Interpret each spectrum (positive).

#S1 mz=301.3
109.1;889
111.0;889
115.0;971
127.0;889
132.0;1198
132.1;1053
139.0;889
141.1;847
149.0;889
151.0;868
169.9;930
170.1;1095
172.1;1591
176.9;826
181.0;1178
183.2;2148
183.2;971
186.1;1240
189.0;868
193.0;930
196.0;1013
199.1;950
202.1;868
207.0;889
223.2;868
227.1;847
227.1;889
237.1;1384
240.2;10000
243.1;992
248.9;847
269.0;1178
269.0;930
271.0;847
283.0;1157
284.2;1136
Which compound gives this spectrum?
Ion formula probably C17H37N2O2+. Confidence 0.58. Observed at 5.4 min.
Chance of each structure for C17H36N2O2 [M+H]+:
- lauramidopropyl dimethylamine oxide, CCCCCCCCCCCC(=O)NCCC[N+](C)(C)[O-], p=44%
- something else, p=56%

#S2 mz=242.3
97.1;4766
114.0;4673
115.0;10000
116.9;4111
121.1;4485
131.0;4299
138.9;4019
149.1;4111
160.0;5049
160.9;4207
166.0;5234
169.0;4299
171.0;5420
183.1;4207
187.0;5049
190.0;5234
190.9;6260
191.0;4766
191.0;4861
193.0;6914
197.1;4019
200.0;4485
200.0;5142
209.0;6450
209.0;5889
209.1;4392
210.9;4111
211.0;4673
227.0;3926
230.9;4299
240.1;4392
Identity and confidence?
Ion formula probably C16H36N+. Observed at 5.7 min.

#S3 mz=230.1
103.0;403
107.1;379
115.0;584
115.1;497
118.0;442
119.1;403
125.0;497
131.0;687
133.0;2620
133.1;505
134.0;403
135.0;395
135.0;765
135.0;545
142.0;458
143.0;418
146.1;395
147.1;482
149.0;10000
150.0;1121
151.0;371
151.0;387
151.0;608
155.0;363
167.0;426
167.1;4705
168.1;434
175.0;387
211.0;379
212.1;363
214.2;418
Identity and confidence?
Reads as siloxane background ion. Confidence 0.95. Observed at 6.1 min.

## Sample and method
Instrument: maXis
Run type: blank
Study: ICBG Stuffs Upload
